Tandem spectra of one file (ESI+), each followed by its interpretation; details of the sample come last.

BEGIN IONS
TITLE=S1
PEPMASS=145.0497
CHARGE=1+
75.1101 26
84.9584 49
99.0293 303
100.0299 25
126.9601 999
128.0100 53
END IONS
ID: Ion formula probably C6H9O4+. This scan alone may not settle the call. Some main peaks are unassigned, so the spectrum may be mixed. Observed at 10.6 min. CE 35.

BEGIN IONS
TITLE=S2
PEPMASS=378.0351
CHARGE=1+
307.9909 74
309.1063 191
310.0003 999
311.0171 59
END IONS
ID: Likely inorganic or metal-containing ion. This scan alone may not settle the call. Observed at 10.6 min. CE 35.

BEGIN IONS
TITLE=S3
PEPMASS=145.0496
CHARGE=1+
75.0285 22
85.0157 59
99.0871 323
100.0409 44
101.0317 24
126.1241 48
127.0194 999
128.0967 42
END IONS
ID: Ion formula probably C6H9O4+. This scan alone may not settle the call. Some main peaks are unassigned, so the spectrum may be mixed. Observed at 10.3 min. CE 35.

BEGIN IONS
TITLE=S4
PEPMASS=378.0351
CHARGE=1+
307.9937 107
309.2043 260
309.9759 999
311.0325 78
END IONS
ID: Likely inorganic or metal-containing ion. This scan alone may not settle the call. Observed at 10.3 min. CE 35.

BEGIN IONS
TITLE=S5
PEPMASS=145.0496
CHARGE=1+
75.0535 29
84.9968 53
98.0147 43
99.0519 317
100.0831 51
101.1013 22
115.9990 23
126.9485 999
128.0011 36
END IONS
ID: Ion formula probably C6H9O4+. This scan alone may not settle the call. Some main peaks are unassigned, so the spectrum may be mixed. Observed at 10.3 min. CE 35.

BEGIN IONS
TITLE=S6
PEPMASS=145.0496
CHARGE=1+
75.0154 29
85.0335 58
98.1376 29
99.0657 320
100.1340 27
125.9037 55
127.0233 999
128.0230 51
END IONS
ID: Composition C6H9O4+; not identified further. This scan alone may not settle the call. Some main peaks are unassigned, so the spectrum may be mixed. Observed at 10.5 min. CE 35.

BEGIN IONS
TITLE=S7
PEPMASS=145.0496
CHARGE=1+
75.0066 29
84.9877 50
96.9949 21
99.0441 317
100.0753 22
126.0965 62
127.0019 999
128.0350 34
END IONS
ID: Composition C6H9O4+; not identified further. Some main peaks are unassigned, so the spectrum may be mixed. Observed at 10.5 min. CE 35.

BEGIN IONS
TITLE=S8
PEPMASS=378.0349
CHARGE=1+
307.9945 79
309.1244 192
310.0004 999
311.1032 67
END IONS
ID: Likely inorganic or metal-containing ion. This scan alone may not settle the call. Observed at 10.3 min. CE 35.

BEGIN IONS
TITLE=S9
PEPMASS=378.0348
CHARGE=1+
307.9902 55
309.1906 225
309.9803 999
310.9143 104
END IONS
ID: Likely inorganic or metal-containing ion. Observed at 10.4 min. CE 35.

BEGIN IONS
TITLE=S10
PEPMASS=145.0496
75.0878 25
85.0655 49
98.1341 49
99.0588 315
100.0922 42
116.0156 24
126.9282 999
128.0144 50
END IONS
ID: Ion formula probably C6H9O4+. This scan alone may not settle the call. Some main peaks are unassigned, so the spectrum may be mixed. Observed at 10.3 min. CE 35.

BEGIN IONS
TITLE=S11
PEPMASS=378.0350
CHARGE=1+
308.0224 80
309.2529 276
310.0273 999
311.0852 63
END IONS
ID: Likely inorganic or metal-containing ion. This scan alone may not settle the call. Observed at 10.4 min. CE 35.

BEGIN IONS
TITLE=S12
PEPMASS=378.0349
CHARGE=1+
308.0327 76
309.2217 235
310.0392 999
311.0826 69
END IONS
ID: Likely inorganic or metal-containing ion. This scan alone may not settle the call. Observed at 10.5 min. CE 35.

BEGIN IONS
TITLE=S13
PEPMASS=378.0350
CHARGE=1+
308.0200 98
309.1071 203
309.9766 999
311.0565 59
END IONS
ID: Likely inorganic or metal-containing ion. Observed at 10.3 min. CE 35.

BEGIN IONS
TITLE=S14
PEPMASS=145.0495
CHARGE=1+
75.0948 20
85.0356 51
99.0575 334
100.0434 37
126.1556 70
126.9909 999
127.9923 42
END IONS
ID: Ion formula probably C6H9O4+. This scan alone may not settle the call. Some main peaks are unassigned, so the spectrum may be mixed. Observed at 10.4 min. CE 35.

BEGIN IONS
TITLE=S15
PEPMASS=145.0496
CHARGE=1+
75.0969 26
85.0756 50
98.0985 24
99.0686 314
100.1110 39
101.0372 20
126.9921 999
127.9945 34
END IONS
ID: Ion formula probably C6H9O4+. This scan alone may not settle the call. Some main peaks are unassigned, so the spectrum may be mixed. Observed at 10.4 min. CE 35.

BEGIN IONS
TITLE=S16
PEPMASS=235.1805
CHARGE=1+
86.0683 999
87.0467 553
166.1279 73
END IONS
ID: Ion formula probably C14H23N2O+. Some main peaks are unassigned, so the spectrum may be mixed. Observed at 10.3 min. CE 35.

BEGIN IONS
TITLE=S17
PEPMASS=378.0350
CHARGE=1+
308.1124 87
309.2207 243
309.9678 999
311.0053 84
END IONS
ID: Likely inorganic or metal-containing ion. This scan alone may not settle the call. Observed at 10.2 min. CE 35.

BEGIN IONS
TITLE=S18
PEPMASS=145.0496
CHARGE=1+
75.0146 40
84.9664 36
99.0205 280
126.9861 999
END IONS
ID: Ion formula probably C6H9O4+. This scan alone may not settle the call. Some main peaks are unassigned, so the spectrum may be mixed. Observed at 10.2 min. CE 35.

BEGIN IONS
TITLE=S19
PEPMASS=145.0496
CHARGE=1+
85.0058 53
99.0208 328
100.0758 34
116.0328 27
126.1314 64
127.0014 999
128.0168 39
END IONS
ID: Ion formula probably C6H9O4+. This scan alone may not settle the call. Some main peaks are unassigned, so the spectrum may be mixed. Observed at 10.2 min. CE 35.

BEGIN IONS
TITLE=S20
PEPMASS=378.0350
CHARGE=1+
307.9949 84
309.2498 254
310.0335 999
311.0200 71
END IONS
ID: Likely inorganic or metal-containing ion. This scan alone may not settle the call. Observed at 10.5 min. CE 35.

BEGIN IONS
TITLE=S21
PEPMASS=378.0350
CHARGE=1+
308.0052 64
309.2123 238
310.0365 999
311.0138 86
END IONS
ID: Likely inorganic or metal-containing ion. This scan alone may not settle the call. Observed at 10.4 min. CE 35.

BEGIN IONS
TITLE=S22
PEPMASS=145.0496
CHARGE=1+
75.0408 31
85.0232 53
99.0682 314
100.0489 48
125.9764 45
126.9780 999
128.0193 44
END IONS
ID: Ion formula probably C6H9O4+. This scan alone may not settle the call. Some main peaks are unassigned, so the spectrum may be mixed. Observed at 10.4 min. CE 35.

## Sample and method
Listed for the study as a whole: Jatropha curcas, blank sample
Mass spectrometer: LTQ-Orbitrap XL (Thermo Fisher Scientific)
This injection: tissue: fruit; organism: Jatropha curcas; isolate: KDRI2022_SE15_JC0004; dev stage: stage 4
Title: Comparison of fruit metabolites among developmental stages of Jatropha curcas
